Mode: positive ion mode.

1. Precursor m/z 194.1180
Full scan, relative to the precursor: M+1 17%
strong (>30%): 135.044 [C8H7O2+] 194.118 [C11H16NO2+ precursor]
medium (5-30%): 58.065 [C3H8N+]
weak (<5%): 45.034 [C2H5O+] 59.073 89.060 136.048 142.979 153.077 170.974 176.071 188.925
Result: Tentatively (4-carboxyphenyl)methyl-trimethylazanium, C[N+](C)(C)Cc1ccc(C(=O)O)cc1 (C11H16NO2, [M]+). Confidence 0.56. Elutes at 3.5 min. Collision energy 30.
Structure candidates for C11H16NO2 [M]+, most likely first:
  56% (4-carboxyphenyl)methyl-trimethylazanium, C[N+](C)(C)Cc1ccc(C(=O)O)cc1
  6% (3-carboxyphenyl)methyl-trimethylazanium, C[N+](C)(C)Cc1cccc(C(=O)O)c1
  38% something else

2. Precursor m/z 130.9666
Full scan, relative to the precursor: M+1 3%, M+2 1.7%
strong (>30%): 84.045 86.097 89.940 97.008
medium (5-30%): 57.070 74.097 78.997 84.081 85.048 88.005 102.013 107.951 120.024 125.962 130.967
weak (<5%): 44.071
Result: Unassigned. Elutes at 3.5 min. Collision energy 30.

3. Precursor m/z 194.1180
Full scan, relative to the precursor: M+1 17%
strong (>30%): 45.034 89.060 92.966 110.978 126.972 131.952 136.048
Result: Ion formula C11H16NO2+; adduct and structure open. A better scan would help confirm this. Much of the strong signal is not assigned to this ion. Elutes at 3.5 min. Collision energy 30.

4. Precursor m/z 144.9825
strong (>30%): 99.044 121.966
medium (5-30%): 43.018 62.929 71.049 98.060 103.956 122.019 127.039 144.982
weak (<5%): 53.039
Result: No confident match or formula. The spectrum may be mixed. Elutes at 3.5 min. Collision energy 30.

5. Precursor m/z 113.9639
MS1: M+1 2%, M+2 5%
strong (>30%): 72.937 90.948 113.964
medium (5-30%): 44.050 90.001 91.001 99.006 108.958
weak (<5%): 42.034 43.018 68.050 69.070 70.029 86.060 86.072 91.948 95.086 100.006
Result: Probably not a sample metabolite as such: iron adduct ion, FeC2H4NO+. Confidence 0.97. Elutes at 3.5 min. Collision energy 30.

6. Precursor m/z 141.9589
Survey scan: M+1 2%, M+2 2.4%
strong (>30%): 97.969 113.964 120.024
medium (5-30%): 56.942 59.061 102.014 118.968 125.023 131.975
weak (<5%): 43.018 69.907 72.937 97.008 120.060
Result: Reads as inorganic or metal-containing ion. Confidence 0.80. Elutes at 3.5 min. Collision energy 30.

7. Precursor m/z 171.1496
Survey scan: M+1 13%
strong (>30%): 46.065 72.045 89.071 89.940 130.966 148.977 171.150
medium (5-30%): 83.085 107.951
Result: Best ion formula, uncertain: C9H19N2O+. Elutes at 3.5 min. Collision energy 30.

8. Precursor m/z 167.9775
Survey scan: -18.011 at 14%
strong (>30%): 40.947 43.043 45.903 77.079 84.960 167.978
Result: Reads as inorganic or metal-containing ion. Confidence 0.65. Elutes at 3.5 min. Collision energy 30.

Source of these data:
Acquired on: Thermo Orbitrap Exploris 120
Treatment: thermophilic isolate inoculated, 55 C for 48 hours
Material: sterilized milk culture
Strain: isolate GR1
Method: positive ion mode
Group: thermophile
Sample: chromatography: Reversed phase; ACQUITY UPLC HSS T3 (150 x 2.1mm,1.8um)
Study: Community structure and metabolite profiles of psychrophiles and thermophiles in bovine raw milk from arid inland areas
